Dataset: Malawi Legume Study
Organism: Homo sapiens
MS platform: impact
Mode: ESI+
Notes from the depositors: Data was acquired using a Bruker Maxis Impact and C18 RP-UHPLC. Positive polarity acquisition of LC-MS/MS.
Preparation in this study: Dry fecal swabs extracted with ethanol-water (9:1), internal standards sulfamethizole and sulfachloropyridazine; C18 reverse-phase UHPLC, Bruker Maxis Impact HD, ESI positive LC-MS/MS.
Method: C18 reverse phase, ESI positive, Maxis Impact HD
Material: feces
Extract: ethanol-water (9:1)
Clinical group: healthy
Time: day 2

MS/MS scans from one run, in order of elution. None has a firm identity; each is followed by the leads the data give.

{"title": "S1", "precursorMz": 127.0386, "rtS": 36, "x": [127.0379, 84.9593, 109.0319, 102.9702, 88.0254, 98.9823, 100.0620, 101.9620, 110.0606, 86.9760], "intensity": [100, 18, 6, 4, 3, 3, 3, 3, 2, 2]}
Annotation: Ion formula probably C6H7O3+. A better scan would help confirm this.

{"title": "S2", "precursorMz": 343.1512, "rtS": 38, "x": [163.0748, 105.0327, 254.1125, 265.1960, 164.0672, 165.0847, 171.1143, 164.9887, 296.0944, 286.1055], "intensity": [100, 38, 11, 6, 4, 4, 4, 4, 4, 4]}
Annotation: Tentatively Di(propylene glycol) dibenzoate, CC(COCC(C)OC(=O)c1ccccc1)OC(=O)c1ccccc1 (C20H22O5, [M+H]+). A better scan would help confirm this. Confidence 0.55.
Chance of each structure for C20H22O5 [M+H]+: Di(propylene glycol) dibenzoate, CC(COCC(C)OC(=O)c1ccccc1)OC(=O)c1ccccc1 (0.55); 2-(2-benzoyloxypropoxy)propyl benzoate, CC(COC(=O)c1ccccc1)OCC(C)OC(=O)c1ccccc1 (0.09); 3-(3-benzoyloxypropoxy)propyl benzoate, O=C(OCCCOCCCOC(=O)c1ccccc1)c1ccccc1 (0.08); 2-(1-benzoyloxypropan-2-yloxy)propyl benzoate, CC(COC(=O)c1ccccc1)OC(C)COC(=O)c1ccccc1 (0.07); not listed (0.21)

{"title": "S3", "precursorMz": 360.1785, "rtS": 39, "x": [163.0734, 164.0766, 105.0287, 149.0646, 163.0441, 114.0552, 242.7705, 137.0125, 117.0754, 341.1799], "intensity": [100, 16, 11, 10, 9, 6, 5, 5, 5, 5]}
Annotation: Ion formula C20H26NO5+; adduct and structure open. A better scan would help confirm this. Much of the strong signal is not assigned to this ion.

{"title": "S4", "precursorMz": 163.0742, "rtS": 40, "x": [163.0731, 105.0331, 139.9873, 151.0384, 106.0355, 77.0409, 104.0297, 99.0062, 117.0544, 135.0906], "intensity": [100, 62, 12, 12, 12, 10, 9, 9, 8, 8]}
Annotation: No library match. Tentative formulas, best first: C10H11O2+ (score 0.44, explains 30%).

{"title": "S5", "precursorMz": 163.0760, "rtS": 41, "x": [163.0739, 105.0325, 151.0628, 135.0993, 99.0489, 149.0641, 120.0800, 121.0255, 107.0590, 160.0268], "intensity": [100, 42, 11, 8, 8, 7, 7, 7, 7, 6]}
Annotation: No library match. Tentative formulas, best first: C10H11O2+ (score 0.23, explains 23%).

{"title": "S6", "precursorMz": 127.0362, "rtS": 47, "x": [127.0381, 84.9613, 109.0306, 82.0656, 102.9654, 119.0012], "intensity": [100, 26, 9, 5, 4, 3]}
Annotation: Reads as inorganic or metal-containing ion. Confidence 0.80.

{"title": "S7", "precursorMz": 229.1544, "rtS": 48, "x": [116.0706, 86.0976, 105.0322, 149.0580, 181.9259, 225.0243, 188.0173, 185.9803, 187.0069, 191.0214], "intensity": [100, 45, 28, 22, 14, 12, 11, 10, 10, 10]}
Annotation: Ion C11H21N2O3+, likely [M+H]+ of C11H20N2O3; structure open. Class: Carboxylic acids and derivatives. Confidence 0.89.
Chance of each structure for C11H20N2O3 [M+H]+: H-Ile-Pro-OH, CCC(C)C(N)C(=O)N1CCCC1C(=O)O (0.15); Leucylproline, CC(C)CC(N)C(=O)N1CCCC1C(=O)O (0.05); not listed (0.80)

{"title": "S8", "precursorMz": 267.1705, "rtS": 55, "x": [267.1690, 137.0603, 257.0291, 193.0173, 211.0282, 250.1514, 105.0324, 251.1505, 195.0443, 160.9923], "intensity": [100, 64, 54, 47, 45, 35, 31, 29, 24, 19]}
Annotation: Ion formula probably C14H23N2O3+. Much of the strong signal is not assigned to this ion.

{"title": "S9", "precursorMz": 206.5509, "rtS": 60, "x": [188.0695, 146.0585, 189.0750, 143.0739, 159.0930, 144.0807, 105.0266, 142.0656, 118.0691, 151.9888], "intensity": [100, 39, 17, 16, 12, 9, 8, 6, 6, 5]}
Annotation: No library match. No formula scored well.

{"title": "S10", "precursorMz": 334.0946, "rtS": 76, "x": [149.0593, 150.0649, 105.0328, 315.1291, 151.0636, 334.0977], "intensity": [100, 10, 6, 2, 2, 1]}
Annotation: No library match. Tentative formulas, best first: C11H21NNaO7S+ (score 0.13, explains 93%).

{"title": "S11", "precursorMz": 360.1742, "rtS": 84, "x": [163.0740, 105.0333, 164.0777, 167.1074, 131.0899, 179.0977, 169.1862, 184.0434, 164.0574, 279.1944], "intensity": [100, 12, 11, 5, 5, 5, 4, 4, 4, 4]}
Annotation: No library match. Tentative formulas, best first: C19H26N3O2S+ (score 0.28, explains 75%).

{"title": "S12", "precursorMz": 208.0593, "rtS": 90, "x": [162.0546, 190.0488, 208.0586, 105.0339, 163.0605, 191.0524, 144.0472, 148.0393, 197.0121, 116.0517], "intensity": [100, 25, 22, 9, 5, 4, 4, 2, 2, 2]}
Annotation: Ion C10H10NO4+, likely [M+H]+ of C10H9NO4; structure open. A better scan would help confirm this. Confidence 0.84.

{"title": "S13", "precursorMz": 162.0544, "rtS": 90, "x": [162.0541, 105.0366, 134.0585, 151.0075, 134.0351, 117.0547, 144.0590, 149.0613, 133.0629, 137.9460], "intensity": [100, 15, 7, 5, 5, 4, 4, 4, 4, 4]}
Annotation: Ion formula probably C9H8NO2+.

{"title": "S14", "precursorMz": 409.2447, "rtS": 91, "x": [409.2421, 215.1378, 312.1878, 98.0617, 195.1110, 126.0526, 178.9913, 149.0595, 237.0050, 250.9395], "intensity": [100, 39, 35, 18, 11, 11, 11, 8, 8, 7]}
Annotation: Ion formula C20H33N4O5+; adduct and structure open. A better scan would help confirm this.

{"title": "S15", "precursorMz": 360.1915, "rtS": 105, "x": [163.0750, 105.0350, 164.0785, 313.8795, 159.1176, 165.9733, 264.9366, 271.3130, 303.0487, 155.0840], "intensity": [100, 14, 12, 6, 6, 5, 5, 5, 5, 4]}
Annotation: Ion formula probably C19H26N3O4+. A better scan would help confirm this. Confidence 0.64.

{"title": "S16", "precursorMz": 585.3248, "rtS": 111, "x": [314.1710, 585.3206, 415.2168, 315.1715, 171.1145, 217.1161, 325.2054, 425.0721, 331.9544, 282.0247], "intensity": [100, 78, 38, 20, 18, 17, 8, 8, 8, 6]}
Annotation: Ion C26H45N6O9+, likely [M+H]+ of C26H44N6O9; structure open. Class: Polypeptides. A better scan would help confirm this. Confidence 0.91.
Chance of each structure for C26H44N6O9 [M+H]+: CC(N)C(=O)NC(C(=O)NC(C(=O)N1CCCC1C(=O)N1CCCC1C(=O)NC(C(=O)O)C(C)O)C(C)O)C(C)C (in silico) (0.14); not listed (0.86)

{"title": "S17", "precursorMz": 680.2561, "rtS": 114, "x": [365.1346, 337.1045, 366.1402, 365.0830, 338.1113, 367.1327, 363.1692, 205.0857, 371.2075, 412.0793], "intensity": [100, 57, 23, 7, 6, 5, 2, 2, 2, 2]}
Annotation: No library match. Tentative formulas, best first: C32H42NO15+ (score 0.25, explains 89%).

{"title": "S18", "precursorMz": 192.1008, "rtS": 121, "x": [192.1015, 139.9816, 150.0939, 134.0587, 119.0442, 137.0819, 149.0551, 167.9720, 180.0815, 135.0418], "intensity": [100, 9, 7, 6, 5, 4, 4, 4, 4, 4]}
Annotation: Ion formula probably C11H14NO2+. A better scan would help confirm this.

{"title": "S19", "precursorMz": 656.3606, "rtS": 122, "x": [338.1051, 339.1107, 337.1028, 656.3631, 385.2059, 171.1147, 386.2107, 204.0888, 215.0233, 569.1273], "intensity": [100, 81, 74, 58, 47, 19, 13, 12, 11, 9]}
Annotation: Ion C29H50N7O10+, likely [M+H]+ of C29H49N7O10; structure open. Class: Polypeptides. A better scan would help confirm this. Confidence 0.81.
Chance of each structure for C29H49N7O10 [M+H]+: CC(N)C(=O)NC(C(=O)NC(C(=O)N1CCCC1C(=O)N1CCCC1C(=O)NC(C(=O)NC(C)C(=O)O)C(C)O)C(C)O)C(C)C (in silico) (0.12); not listed (0.88)

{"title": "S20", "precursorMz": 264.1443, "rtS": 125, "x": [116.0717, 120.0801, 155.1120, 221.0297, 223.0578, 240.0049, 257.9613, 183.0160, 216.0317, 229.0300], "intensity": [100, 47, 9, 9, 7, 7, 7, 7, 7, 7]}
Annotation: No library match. Tentative formulas, best first: C11H22NO6+ (score 0.18, explains 35%). By mass alone: 116.0717 C5H10NO2+.

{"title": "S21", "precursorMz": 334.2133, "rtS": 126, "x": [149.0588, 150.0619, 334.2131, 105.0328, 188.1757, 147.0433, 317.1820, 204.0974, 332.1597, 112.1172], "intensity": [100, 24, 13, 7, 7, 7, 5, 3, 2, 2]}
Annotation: Ion C18H28N3O3+, likely [M+H]+ of C18H27N3O3; structure open. A better scan would help confirm this. Confidence 0.86.

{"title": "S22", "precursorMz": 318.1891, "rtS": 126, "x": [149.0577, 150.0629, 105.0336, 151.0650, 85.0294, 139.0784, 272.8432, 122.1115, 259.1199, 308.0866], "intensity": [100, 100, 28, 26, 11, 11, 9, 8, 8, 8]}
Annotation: Ion formula C15H28NO6+; adduct and structure open. A better scan would help confirm this. Much of the strong signal is not assigned to this ion.

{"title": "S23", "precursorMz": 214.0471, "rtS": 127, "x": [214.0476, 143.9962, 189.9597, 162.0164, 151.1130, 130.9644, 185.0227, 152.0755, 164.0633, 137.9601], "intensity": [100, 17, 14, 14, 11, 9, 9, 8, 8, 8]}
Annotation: Ion formula C10H9NNaO3+; adduct and structure open. This ion alone may not settle the call.

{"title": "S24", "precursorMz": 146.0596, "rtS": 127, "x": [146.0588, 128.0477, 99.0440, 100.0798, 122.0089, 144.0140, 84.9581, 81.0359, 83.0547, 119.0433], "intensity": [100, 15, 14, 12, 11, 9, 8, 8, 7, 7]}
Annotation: Ion formula probably C9H8NO+. A better scan would help confirm this.

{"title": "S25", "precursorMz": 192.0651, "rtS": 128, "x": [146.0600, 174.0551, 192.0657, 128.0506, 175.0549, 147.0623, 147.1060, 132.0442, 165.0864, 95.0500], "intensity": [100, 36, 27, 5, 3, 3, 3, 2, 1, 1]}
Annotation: [M+H]+ of C10H9NO3, probably (2-oxo-2,3-dihydro-1H-indol-3-yl)acetic acid, O=C(O)CC1C(O)=Nc2ccccc21. Class: Indoles and derivatives. Confidence 0.78.
Chance of each structure for C10H9NO3 [M+H]+: (2-oxo-2,3-dihydro-1H-indol-3-yl)acetic acid, O=C(O)CC1C(O)=Nc2ccccc21 (0.78); 4-hydroxy-1,2-dihydroquinoline-2-carboxylic acid, O=C(O)C1C=C(O)c2ccccc2N1 (0.03); not listed (0.19)

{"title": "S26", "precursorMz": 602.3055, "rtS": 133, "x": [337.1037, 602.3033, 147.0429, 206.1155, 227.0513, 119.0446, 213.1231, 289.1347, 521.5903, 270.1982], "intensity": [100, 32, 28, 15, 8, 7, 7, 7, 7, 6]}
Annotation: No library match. No formula scored well.

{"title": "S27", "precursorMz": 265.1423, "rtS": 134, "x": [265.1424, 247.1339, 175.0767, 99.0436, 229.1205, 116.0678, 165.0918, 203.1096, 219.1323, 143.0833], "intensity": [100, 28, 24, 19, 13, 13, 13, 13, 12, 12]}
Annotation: Ion formula C15H21O4+; adduct and structure open.

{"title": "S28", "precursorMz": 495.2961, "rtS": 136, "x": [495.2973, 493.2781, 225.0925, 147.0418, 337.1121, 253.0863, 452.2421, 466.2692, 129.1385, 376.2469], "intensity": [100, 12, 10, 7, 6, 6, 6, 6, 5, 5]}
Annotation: Ion C28H39N4O4+, likely [M+H]+ of C28H38N4O4; structure open. A better scan would help confirm this. Confidence 0.91.
Chance of each structure for C28H38N4O4 [M+H]+: O=C1CC(c2ccc(O)cc2)NCCCNCCCCN(C(=O)C=Cc2ccc(O)cc2)CCCN1 (0.08); O=C1CC2NCCCNCCCCN(CCCN1)C(=O)CCc1ccc(O)c(c1)Oc1ccc2cc1 (in silico) (0.08); not listed (0.84)

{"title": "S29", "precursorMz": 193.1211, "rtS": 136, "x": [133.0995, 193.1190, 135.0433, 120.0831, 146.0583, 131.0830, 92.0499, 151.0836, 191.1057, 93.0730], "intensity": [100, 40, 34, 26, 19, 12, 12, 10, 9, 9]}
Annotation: Ion formula C12H17O2+; adduct and structure open. A better scan would help confirm this. Much of the strong signal is not assigned to this ion.

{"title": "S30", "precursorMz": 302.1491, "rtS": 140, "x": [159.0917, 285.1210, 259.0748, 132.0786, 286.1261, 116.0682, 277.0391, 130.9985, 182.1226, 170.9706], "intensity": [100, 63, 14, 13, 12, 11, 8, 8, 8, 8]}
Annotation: Likely trp-pro, NC(Cc1c[nH]c2ccccc12)C(=O)N1CCCC1C(=O)O or a close isomer (C16H19N3O3, [M+H]+). Class: Carboxylic acids and derivatives. Confidence 0.79.
Chance of each structure for C16H19N3O3 [M+H]+: trp-pro, NC(Cc1c[nH]c2ccccc12)C(=O)N1CCCC1C(=O)O (0.79); NC(Cc1cc2ccccc2[nH]1)C(=O)N1CCCC1C(=O)O (0.07); not listed (0.14)

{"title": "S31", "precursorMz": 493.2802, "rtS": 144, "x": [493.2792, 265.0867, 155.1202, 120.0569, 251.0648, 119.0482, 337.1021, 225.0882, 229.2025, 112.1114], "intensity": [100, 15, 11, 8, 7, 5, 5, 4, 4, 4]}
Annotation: Ion formula probably C28H37N4O4+. A better scan would help confirm this.

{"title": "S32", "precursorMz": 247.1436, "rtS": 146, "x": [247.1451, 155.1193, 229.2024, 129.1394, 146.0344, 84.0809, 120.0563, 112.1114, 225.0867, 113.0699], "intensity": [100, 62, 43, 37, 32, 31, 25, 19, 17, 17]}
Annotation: Ion formula probably C14H19N2O2+. A better scan would help confirm this.

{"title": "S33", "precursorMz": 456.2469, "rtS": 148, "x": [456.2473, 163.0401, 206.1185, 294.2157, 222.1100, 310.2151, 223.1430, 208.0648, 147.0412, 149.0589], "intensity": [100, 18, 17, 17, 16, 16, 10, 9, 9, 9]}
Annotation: Ion C25H34N3O5+, likely [M+H]+ of C25H33N3O5; structure open. A better scan would help confirm this. Confidence 0.73.
Chance of each structure for C25H33N3O5 [M+H]+: NCCCNCCCCN(C(=O)C=Cc1ccc(O)cc1)C(=O)CCc1ccc(O)c(O)c1 (0.05); O=C(C=Cc1ccc(O)c(O)c1)NCCCCNCCCNC(=O)CCc1ccc(O)cc1 (in silico) (0.05); O=C(C=Cc1ccc(O)c(O)c1)NCCCNCCCCNC(=O)CCc1ccc(O)cc1 (in silico) (0.04); not listed (0.86)

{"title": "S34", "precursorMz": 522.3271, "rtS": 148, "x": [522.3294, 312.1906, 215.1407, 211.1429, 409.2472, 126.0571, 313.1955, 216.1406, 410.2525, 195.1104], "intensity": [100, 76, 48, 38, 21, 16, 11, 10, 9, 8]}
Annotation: Ion C26H44N5O6+, likely [M+H]+ of C26H43N5O6; structure open. A better scan would help confirm this. Confidence 0.88.
Chance of each structure for C26H43N5O6 [M+H]+: CCC(C)C(N)C(=O)N1CCCC1C(=O)N1CCCC1C(=O)N1CCCC1C(=O)NC(C(=O)O)C(C)C (in silico) (0.07); CC(C)CC(N)C(=O)N1CCCC1C(=O)N1CCCC1C(=O)N1CCCC1C(=O)NC(C(=O)O)C(C)C (in silico) (0.06); not listed (0.87)
